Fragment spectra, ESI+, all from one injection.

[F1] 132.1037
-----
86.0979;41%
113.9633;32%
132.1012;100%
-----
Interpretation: C6H14NO2+; most likely C6H13NO2 as [M+H]+. No structure assigned. A better scan would help confirm this. Elutes at 5.1 min.
Annotated peaks: m/z 86.0979 C5H12N+; m/z 132.1012 C6H14NO2+ precursor
Candidates for C6H13NO2 [M+H]+, with the chance of each: Leucine, CC(C)CC(N)C(=O)O, p=0.36; Isoleucine, CCC(C)C(N)C(=O)O, p=0.08; not listed, p=0.56

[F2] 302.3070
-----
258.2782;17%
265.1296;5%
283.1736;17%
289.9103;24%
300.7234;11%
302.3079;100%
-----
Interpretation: Best ion formula, uncertain: C18H40NO2+. Elutes at 5.3 min.

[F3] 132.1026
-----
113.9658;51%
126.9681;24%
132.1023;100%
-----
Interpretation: Composition C6H14NO2+; not identified further. A better scan would help confirm this. Elutes at 6.0 min.

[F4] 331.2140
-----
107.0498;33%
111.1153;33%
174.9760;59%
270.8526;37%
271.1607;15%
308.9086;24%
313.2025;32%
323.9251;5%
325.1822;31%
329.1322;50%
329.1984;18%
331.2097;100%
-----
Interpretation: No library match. No confident formula. Mass differences fit H2O to 313.2025. Elutes at 6.9 min.

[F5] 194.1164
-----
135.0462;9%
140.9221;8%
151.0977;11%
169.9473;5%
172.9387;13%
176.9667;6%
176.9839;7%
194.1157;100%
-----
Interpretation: Best ion formula, uncertain: C11H16NO2+. A better scan would help confirm this. Elutes at 7.0 min.

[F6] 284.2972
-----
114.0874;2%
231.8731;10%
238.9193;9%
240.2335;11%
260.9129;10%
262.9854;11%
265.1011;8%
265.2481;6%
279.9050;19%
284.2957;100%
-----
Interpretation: Best ion formula, uncertain: C18H38NO+. A better scan would help confirm this. Elutes at 7.8 min.

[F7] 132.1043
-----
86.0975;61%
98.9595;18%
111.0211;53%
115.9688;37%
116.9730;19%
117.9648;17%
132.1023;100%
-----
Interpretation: C6H14NO2+; most likely C6H13NO2 as [M+H]+. No structure assigned. Elutes at 8.5 min.

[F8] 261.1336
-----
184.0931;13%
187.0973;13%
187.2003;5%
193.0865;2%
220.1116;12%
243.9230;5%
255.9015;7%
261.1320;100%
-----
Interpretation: [M+H]+ of C12H20O6; best candidate, uncertain: 1,2,3-tripropanoylglycerol, CCC(=O)OCC(COC(=O)CC)OC(=O)CC. Elutes at 8.7 min.

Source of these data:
MS platform: maXis
Method: C18 reverse phase, ESI positive, maXis
Run type: blank
Study: Shiseido skin samples
